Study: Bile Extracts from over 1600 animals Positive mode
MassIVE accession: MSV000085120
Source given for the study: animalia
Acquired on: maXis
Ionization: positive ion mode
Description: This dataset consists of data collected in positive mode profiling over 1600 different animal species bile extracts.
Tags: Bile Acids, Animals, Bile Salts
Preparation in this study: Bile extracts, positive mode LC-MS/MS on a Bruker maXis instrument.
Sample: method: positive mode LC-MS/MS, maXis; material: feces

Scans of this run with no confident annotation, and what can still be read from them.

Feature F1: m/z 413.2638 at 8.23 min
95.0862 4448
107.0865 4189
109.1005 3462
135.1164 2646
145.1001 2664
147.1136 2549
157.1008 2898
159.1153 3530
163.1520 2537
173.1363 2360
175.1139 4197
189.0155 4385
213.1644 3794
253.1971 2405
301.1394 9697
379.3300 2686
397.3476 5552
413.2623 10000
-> Tentatively Dioctyl Phthalate, CCCCCCCCOC(=O)c1ccccc1C(=O)OCCCCCCCC or a related isomer (C24H38O4, [M+Na]+). Class: Benzene and substituted derivatives. This scan alone may not settle the call. Confidence 0.54.
Possible structures for C24H38O4 [M+Na]+ (probability): Dioctyl Phthalate, CCCCCCCCOC(=O)c1ccccc1C(=O)OCCCCCCCC, p=54%; Diisooctyl phthalate, CC(C)CCCCCOC(=O)c1ccccc1C(=O)OCCCCCC(C)C, p=8%; something else, p=38%
Peaks: 413.2623 C24H38NaO4+ (precursor); 301.1394 C16H22NaO4+; 253.1971 C19H25+; 213.1644 C16H21+; 189.0155 C8H6NaO4+; 157.1008 C12H13+; 135.1164 C10H15+; 109.1005 C8H13+; 107.0865 C8H11+; 95.0862 C7H11+

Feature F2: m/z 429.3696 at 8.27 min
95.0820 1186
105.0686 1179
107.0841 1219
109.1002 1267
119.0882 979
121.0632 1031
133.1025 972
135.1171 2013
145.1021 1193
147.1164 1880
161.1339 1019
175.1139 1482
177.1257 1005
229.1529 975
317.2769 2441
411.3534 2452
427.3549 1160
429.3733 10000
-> Tentative composition C29H49O2+. This scan alone may not settle the call.

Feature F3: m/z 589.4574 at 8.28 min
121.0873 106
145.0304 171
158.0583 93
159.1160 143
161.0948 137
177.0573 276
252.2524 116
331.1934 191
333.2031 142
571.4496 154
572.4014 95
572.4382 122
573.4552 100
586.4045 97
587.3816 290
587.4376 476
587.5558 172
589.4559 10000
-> Losses from the precursor: H2O to 571.4496. No formula scored well. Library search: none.

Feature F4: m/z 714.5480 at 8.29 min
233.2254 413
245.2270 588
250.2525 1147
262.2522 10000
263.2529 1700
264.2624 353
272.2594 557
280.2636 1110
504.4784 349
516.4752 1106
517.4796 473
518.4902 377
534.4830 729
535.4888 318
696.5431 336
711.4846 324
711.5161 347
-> Tentatively the lipid HexCer 34:2;O3 (C40H75NO9, [M+H]+). Confidence 0.53.
Peaks: 534.4830 C34H64NO3+; 516.4752 C34H62NO2+; 280.2636 C18H34NO+; 272.2594 C16H34NO2+; 262.2522 C18H32N+; 250.2525 C17H32N+; 245.2270 C18H29+; 233.2254 C17H29+

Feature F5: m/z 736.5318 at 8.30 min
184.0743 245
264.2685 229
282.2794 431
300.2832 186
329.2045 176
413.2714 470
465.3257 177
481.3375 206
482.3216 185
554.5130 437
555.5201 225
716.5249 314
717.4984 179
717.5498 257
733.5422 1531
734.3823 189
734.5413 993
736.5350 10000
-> Tentative composition C42H75NO7P+. This scan alone may not settle the call.

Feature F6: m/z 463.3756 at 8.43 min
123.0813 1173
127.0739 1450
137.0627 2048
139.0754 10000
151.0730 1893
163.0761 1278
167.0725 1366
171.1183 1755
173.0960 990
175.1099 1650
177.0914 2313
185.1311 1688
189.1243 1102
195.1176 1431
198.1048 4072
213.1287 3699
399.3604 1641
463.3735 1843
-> Tentative composition C29H51O4+. Confidence 0.54.
Possible structures for C29H50O4 [M+H]+ (probability): Alpha-Tocospiro A, CC(=O)C1(O)C(C)=C(C)C(=O)C12CCC(C)(CCCC(C)CCCC(C)CCCC(C)C)O2, p=22%; CC(=O)C12OC(C)(CCCC(C)CCCC(C)CCCC(C)C)CCC1(O)C(=O)C(C)=C2C, p=7%; something else, p=71%
Peaks: 463.3735 C29H51O4+ (precursor); 399.3604 C28H47O+; 213.1287 C15H17O+; 195.1176 C15H15+; 185.1311 C14H17+; 177.0914 C11H13O2+; 175.1099 C12H15O+; 173.0960 C12H13O+; 171.1183 C13H15+; 163.0761 C10H11O2+; 139.0754 C8H11O2+; 127.0739 C7H11O2+; 123.0813 C8H11O+

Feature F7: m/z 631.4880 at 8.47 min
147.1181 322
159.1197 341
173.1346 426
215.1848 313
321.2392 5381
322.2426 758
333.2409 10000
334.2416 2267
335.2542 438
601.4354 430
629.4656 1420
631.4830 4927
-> Ion C37H68NaO6+, likely [M+Na]+ of C37H68O6; structure open. Class: Fatty Acyls. Confidence 0.86.
Possible structures for C37H68O6 [M+Na]+ (probability): CCCCCCC(O)CC=CCCCCCCCC(=O)OCOC(=O)CCCCCCCC=CCC(O)CCCCCC, p=24%; CCCCCC=CCC(O)CCCCCCCCC(=O)OCOC(=O)CCCCCCCCC(O)CC=CCCCCC, p=6%; something else, p=70%

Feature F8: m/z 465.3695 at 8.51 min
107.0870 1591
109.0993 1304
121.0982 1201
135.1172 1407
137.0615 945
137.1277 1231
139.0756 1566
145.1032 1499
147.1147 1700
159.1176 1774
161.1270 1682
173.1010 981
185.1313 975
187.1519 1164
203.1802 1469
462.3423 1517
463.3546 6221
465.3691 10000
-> Tentative composition C32H49O2+.

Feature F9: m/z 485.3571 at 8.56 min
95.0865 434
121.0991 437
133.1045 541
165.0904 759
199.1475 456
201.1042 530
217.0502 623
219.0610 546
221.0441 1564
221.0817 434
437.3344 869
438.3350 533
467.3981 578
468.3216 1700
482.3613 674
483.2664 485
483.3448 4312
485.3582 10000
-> By mass alone: 95.0865 C7H11+. No formula scored well. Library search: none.

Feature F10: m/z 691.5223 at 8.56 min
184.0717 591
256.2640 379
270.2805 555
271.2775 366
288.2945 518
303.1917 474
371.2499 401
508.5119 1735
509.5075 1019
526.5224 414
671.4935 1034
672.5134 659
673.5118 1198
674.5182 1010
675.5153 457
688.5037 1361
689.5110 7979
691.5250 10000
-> Losses from the precursor: H2O to 673.5118. Tentative formulas, best first: C40H71N2O7+ 0.19. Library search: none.

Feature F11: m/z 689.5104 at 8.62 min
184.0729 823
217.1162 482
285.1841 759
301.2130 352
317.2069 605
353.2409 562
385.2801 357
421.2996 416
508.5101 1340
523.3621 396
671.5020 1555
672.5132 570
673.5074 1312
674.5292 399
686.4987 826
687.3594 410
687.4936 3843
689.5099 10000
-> Losses from the precursor: H2O to 671.5020. Tentative formulas, best first: C37H73N2O7S+ 0.52; C40H69N2O7+ 0.13. If right, neutral C37H72N2O7S, [M+H]+. Under C37H73N2O7S+: assigned ions: 671.5020 C37H71N2O6S+, 523.3621 C27H55O7S+, 508.5101 C33H66NO2+, 421.2996 C22H45O5S+, 385.2801 C22H41O3S+, 353.2409 C19H33N2O4+, 285.1841 C19H25O2+, 217.1162 C9H17N2O4+. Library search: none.

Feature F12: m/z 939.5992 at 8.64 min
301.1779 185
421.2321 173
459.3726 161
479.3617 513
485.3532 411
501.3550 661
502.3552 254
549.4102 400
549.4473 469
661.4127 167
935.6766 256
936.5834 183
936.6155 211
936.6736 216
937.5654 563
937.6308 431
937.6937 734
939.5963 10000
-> Tentative composition C51H88O13P+. This scan alone may not settle the call. Confidence 0.69.

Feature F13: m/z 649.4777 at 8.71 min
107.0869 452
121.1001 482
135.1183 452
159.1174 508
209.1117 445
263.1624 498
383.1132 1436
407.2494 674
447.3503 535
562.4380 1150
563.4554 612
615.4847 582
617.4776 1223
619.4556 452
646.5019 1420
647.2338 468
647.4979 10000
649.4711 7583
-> Tentative composition C35H66N2NaO7+. This spectrum alone may not be enough to confirm it.

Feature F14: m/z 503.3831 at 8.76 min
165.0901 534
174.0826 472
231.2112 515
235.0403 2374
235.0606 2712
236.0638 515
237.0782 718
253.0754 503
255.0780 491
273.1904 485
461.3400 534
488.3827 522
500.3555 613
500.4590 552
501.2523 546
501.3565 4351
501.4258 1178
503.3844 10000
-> Losses from the precursor: C3H6 to 461.3400. No formula scored well. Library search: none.

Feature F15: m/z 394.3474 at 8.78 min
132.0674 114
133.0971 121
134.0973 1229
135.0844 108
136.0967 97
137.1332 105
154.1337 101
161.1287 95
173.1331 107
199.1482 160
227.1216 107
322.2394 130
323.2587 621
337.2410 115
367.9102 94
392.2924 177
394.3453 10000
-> Likely DODPA, CC(C)(C)CC(C)(C)c1ccc(Nc2ccc(C(C)(C)CC(C)(C)C)cc2)cc1 (C28H43N, [M+H]+). Confidence 0.72.
Possible structures for C28H43N [M+H]+ (probability): DODPA, CC(C)(C)CC(C)(C)c1ccc(Nc2ccc(C(C)(C)CC(C)(C)C)cc2)cc1, p=72%; something else, p=28%
Peaks: 394.3453 C28H44N+ (precursor); 199.1482 C15H19+; 173.1331 C13H17+; 137.1332 C10H17+; 134.0973 C9H12N+
